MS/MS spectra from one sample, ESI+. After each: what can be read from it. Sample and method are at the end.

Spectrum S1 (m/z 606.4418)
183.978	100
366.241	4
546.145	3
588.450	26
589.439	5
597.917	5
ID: Formula candidates: C32H66NO5P2+ (score 0.12, explains 42%). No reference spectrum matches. tR 2176 s.

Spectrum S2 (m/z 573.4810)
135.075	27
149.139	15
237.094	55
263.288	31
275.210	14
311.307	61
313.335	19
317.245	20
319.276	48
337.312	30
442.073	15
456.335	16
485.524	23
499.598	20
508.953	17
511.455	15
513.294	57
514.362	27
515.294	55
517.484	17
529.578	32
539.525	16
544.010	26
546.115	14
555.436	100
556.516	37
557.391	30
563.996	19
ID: By mass alone: 149.139 C5H17N4O+. Formula: undetermined. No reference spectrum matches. tR 2431 s.

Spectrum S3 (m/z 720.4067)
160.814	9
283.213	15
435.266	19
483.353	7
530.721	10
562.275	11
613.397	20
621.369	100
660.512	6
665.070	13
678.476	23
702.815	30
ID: Formula candidates: C35H63NO12P+ (score 0.18, explains 56%). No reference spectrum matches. tR 2275 s.

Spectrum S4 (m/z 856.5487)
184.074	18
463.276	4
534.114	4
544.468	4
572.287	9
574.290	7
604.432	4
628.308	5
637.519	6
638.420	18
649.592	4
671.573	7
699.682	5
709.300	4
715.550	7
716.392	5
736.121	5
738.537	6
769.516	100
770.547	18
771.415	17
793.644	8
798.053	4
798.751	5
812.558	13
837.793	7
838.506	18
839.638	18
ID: Mass differences fit CO2 to 812.558, C3H2O3 to 770.547. Formula: undetermined. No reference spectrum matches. tR 2099 s.

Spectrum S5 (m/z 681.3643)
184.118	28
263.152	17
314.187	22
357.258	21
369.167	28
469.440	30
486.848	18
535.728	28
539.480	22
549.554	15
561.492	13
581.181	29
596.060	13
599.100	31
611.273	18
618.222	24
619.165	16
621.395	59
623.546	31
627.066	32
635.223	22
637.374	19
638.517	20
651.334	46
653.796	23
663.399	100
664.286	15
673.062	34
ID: Mass differences fit CO2 to 637.374, C12H20O10 to 357.258. Formula: undetermined. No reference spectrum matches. tR 2424 s.

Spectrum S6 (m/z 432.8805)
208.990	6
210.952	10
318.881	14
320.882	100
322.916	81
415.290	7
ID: Reads as inorganic or metal-containing ion. A better scan would help confirm this. tR 1924 s.

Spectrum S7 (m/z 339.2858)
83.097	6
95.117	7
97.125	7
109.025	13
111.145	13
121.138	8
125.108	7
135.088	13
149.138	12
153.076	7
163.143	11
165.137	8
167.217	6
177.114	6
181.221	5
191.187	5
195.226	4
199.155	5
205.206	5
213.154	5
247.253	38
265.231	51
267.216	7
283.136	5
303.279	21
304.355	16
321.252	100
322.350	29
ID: By mass alone: 163.143 C7H19N2O2+, 125.108 C7H13N2+. Formula: undetermined. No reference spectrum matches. tR 2625 s.

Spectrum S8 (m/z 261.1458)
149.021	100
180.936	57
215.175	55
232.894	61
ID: Best ion formula, uncertain: C14H22NaO3+. tR 1976 s.

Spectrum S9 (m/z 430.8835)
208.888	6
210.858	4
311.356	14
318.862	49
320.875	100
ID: Reads as inorganic or metal-containing ion. A better scan would help confirm this. tR 1854 s.

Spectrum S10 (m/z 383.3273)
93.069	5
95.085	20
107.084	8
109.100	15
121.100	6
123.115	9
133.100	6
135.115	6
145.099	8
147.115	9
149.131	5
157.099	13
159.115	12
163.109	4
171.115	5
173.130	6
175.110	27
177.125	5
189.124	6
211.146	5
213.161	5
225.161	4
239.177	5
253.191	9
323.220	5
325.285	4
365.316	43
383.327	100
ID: Mass differences fit H2O to 365.316. By mass alone: 93.069 C7H9+. Formula: undetermined. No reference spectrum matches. tR 2039 s.

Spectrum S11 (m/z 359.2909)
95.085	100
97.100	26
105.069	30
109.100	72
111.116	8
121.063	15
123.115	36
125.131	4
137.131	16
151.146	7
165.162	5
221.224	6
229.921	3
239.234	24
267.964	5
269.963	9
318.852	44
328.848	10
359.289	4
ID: Best ion formula, uncertain: C22H40NaO2+. This ion alone may not settle the call. tR 2132 s.

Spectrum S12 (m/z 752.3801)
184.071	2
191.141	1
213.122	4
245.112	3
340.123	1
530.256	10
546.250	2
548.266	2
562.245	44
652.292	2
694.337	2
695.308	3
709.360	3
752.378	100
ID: Formula candidates: C33H58N3O16+ (score 0.15, explains 97%). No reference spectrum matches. tR 1858 s.

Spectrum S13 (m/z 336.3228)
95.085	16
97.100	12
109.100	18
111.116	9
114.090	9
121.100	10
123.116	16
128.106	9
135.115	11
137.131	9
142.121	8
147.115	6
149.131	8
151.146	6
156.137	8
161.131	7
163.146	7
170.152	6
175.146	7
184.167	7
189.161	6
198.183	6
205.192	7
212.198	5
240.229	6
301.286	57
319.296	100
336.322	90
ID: Mass differences fit NH3 to 319.296, H2O + NH3 to 301.286. Formula: undetermined. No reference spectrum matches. tR 1941 s.

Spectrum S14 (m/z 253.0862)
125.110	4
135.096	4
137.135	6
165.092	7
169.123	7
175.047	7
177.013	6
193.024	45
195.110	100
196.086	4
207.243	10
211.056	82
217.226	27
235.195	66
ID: By mass alone: 169.123 C10H17O2+. Formula: undetermined. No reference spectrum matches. tR 2348 s.

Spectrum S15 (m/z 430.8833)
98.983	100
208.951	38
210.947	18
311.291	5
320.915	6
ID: Reads as inorganic or metal-containing ion. tR 2185 s.

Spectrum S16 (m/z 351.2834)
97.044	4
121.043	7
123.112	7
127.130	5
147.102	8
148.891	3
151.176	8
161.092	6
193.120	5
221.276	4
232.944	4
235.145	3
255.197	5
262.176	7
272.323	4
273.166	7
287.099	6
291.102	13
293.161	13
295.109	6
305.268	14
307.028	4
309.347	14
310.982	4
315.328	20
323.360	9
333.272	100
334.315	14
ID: Mass differences fit H2O to 333.272. By mass alone: 147.102 C7H15O3+. Formula: undetermined. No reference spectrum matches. tR 1954 s.

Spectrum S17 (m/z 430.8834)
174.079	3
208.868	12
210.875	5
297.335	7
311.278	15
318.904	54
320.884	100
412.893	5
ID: Reads as inorganic or metal-containing ion. A better scan would help confirm this. tR 1920 s.

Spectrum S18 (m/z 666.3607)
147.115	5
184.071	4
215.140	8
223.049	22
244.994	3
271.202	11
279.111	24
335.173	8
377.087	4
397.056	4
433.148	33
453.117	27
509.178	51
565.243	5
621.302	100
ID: Mass differences fit C2H7N to 621.302. Formula candidates: C36H53NNaO9+ (score 0.15, explains 95%). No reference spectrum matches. tR 2323 s.

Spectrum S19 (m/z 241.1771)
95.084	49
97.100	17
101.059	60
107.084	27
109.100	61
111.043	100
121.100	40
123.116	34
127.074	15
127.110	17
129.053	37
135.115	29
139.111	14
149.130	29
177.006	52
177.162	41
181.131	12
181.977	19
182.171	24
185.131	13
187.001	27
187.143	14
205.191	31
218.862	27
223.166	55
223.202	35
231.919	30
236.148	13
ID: Mass differences fit H2O to 223.166, CH2O2 + H2O to 177.162. Formula: undetermined. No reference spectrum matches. tR 2049 s.

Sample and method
Sample origin: Homo sapiens
Acquired on: LTQ Orbitrap Velos
Study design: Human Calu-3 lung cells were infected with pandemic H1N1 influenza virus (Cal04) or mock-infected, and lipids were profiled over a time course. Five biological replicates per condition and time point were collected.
Strain: Calu-3
Extract: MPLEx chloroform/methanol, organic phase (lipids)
Material: cultured lung cells, lipid extract
Method: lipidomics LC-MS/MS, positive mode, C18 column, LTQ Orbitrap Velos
Treatment: pandemic H1N1 influenza virus (Cal04)
Time: 24 h
Study: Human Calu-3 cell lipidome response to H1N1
Keywords: omics, lipidomics, H7N9
